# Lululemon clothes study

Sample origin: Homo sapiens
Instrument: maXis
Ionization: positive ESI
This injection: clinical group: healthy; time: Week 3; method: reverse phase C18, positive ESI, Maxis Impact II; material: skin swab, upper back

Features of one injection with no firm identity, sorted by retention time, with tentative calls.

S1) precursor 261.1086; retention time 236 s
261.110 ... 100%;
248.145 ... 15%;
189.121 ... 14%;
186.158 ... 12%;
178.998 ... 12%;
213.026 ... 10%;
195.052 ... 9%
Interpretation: Tentative composition C13H18NaO4+. Another ion of the same compound would help confirm this.

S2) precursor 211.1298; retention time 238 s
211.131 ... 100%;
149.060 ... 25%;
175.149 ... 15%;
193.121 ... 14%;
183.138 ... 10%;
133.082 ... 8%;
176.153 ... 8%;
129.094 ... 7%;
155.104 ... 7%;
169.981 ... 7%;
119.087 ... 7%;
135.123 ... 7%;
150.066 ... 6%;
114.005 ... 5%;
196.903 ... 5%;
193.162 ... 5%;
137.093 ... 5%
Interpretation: Neutral losses: H2O to 193.121, C6H6 to 133.082. The ion is C10H20NaO3+. Another ion of the same compound would help confirm this.

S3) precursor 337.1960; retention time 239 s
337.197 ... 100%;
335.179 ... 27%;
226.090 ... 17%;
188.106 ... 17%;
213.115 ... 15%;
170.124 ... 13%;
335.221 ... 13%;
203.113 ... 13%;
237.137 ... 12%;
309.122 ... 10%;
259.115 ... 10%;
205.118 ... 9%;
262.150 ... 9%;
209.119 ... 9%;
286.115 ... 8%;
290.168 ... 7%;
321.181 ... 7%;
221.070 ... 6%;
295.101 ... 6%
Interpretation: Tentative composition C15H25N6O3+. This scan alone may not settle the call.

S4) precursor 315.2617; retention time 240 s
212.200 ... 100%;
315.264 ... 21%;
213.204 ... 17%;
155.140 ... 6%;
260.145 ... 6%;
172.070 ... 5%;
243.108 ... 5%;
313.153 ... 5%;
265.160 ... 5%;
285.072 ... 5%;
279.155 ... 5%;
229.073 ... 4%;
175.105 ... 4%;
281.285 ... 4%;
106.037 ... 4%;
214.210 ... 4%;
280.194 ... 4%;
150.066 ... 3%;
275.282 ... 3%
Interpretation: Tentatively 2-[3-(decanoylamino)propyl-dimethylazaniumyl]acetate, CCCCCCCCCC(=O)NCCC[N+](C)(C)CC(=O)[O-] (C17H34N2O3, [M+H]+). This scan alone may not settle the call. Estimated probability 0.61.
Ranked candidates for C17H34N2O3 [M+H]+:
- 0.61 2-[3-(decanoylamino)propyl-dimethylazaniumyl]acetate, CCCCCCCCCC(=O)NCCC[N+](C)(C)CC(=O)[O-]
- 0.39 other

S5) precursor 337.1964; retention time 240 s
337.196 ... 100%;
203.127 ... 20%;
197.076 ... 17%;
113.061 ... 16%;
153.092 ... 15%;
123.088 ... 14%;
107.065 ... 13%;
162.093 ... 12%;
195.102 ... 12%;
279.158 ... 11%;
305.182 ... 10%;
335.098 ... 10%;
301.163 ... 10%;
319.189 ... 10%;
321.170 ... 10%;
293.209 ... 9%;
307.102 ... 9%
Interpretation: Neutral losses: H2O to 319.189, CO2 to 293.209. Likely C1CN(c2nc(N3CCOCC3)nc(N3CCOCC3)n2)CCO1 (C15H24N6O3, [M+H]+). This scan alone may not settle the call. Estimated probability 0.70.
Ranked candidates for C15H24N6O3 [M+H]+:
- 0.70 C1CN(c2nc(N3CCOCC3)nc(N3CCOCC3)n2)CCO1
- 0.30 other

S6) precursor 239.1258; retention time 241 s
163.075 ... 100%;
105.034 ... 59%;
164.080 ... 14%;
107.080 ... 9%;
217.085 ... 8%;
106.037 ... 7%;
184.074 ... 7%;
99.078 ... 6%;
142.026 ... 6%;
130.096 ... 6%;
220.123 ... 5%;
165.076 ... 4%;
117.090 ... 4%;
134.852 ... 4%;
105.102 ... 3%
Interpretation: Likely formula C13H18O4 ([M+H]+, ion C13H19O4+). Class: Benzene and substituted derivatives. This scan alone may not settle the call. Estimated probability 0.93.
Ranked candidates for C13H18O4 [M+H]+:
- 0.17 1-(2-hydroxypropoxy)propan-2-yl benzoate, CC(O)COCC(C)OC(=O)c1ccccc1
- 0.08 1-(1-hydroxypropan-2-yloxy)propan-2-yl benzoate, CC(CO)OCC(C)OC(=O)c1ccccc1
- 0.08 2-(2-hydroxypropoxy)propyl benzoate, CC(O)COC(C)COC(=O)c1ccccc1
- 0.05 3-(3-hydroxypropoxy)propyl benzoate, O=C(OCCCOCCCO)c1ccccc1
- 0.04 2-(1-hydroxypropan-2-yloxy)propyl benzoate, CC(CO)OC(C)COC(=O)c1ccccc1
- 0.58 other

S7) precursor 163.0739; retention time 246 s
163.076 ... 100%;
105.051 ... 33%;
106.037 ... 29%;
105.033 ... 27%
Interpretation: The ion is C10H11O2+. This scan alone may not settle the call.

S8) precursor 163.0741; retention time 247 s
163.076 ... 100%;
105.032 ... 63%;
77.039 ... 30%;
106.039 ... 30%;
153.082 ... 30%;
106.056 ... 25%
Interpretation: The ion is C10H11O2+. This scan alone may not settle the call.

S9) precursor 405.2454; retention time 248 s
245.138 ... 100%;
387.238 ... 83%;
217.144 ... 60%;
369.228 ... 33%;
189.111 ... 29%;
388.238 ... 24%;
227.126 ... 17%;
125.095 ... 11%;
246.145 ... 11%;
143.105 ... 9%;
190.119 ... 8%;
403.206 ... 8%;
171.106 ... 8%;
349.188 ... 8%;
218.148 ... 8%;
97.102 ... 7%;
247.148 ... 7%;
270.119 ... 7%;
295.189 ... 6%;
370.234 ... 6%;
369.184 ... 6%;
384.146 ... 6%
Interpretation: Neutral losses: H2O to 387.238, 2 H2O to 369.228. Tentative composition C20H37O8+.

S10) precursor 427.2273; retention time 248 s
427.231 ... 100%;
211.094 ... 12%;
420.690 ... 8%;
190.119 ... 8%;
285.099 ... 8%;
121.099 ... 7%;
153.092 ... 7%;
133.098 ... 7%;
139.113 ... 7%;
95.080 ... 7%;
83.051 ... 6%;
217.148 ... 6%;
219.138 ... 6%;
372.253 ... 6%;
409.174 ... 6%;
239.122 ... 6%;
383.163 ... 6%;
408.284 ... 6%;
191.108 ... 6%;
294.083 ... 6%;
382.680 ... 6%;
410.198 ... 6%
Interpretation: The ion is C20H36NaO8+. Another ion of the same compound would help confirm this.

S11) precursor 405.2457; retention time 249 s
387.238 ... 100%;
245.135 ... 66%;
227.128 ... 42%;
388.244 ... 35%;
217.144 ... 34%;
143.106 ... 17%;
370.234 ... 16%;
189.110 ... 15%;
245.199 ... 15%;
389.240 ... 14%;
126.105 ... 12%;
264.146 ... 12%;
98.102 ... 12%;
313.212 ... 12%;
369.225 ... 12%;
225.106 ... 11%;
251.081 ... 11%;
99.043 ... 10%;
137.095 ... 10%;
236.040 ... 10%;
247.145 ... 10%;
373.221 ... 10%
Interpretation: Neutral losses: H2O to 387.238, CH4O to 373.221, 2 H2O to 369.225. Tentative composition C20H37O8+.

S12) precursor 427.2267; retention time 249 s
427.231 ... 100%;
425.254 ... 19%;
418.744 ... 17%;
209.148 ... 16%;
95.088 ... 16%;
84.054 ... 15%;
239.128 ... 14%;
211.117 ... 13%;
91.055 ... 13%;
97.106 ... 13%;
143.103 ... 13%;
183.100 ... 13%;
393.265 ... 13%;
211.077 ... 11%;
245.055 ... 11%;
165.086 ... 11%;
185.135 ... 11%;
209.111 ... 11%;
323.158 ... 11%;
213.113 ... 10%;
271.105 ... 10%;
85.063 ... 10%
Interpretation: Tentative composition C20H36NaO8+. Another ion of the same compound would help confirm this.

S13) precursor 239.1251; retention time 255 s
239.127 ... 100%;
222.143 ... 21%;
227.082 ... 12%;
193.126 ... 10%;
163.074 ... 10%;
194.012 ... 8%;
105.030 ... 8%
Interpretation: Tentative composition C13H19O4+. This scan alone may not settle the call.

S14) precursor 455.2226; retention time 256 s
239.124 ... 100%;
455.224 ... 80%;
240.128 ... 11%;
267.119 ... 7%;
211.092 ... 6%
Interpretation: Tentative composition C21H36NaO9+.

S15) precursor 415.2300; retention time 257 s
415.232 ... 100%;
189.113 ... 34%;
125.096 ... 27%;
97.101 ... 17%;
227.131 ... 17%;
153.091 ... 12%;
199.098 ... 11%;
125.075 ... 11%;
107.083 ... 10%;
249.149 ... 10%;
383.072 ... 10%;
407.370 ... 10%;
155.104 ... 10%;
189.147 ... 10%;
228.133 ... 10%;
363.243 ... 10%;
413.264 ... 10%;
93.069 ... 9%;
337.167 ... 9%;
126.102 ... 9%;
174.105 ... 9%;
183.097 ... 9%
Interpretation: The ion is C21H35O8+. This scan alone may not settle the call.

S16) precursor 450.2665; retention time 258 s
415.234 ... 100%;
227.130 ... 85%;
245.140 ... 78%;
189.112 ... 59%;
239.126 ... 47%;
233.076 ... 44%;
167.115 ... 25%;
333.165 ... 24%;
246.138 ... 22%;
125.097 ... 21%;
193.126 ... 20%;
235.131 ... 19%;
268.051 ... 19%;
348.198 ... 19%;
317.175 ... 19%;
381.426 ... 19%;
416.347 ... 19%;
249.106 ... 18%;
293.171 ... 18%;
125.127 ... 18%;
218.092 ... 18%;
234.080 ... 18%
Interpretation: Neutral losses: H2O + NH3 to 415.234. Tentative composition C21H40NO9+.

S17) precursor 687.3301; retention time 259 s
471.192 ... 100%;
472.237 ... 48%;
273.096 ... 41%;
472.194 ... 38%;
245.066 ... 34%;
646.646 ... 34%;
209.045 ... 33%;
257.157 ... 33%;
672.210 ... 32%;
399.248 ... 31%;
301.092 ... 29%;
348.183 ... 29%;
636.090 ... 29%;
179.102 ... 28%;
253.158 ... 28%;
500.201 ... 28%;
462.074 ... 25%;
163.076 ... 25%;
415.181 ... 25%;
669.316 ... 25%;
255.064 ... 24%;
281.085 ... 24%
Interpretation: Neutral losses: H2O to 669.316. Candidate ion formulas, none certain: C32H51N2O14+ 0.18.

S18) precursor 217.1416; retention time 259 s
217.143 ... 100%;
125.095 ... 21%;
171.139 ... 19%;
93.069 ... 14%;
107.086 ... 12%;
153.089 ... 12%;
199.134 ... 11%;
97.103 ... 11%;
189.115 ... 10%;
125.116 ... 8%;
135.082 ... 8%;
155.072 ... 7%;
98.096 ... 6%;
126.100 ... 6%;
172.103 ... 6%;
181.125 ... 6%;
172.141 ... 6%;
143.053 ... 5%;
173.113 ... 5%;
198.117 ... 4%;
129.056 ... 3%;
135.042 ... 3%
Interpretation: Likely formula C11H20O4 ([M+H]+, ion C11H21O4+). Estimated probability 0.79.
Ranked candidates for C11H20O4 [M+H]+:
- 0.34 azelaic acid monoethyl ester, CCOC(=O)CCCCCCCC(=O)O
- 0.66 other

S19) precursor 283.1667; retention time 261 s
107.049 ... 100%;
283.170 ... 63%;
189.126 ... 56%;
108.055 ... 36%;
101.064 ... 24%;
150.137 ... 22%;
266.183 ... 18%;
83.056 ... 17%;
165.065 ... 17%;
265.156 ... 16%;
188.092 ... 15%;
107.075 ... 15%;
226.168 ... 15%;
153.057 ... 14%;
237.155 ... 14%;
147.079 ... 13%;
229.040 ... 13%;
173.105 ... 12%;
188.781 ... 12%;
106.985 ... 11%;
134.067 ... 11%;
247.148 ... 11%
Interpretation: Neutral losses: H2O to 265.156, 2 H2O to 247.148. The ion is C19H23O2+. This scan alone may not settle the call.

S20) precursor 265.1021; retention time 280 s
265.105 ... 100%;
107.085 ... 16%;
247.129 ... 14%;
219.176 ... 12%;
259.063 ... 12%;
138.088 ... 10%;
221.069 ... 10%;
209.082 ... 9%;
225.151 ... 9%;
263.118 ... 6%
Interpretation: Tentative composition C12H18NaO5+. Another ion of the same compound would help confirm this.

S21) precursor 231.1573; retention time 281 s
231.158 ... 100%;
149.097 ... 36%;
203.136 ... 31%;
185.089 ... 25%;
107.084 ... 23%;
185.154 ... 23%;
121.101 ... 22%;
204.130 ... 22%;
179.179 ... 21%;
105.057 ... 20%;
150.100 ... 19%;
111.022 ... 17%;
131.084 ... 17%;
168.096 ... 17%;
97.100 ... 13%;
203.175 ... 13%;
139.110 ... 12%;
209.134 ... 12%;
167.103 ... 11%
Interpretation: Neutral losses: CH2O2 to 185.154. The ion is C12H23O4+. This scan alone may not settle the call.

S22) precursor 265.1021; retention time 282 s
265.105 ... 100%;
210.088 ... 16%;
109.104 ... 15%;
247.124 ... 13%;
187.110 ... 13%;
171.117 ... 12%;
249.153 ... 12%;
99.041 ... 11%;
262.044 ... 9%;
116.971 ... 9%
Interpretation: Tentative composition C12H18NaO5+. Another ion of the same compound would help confirm this.
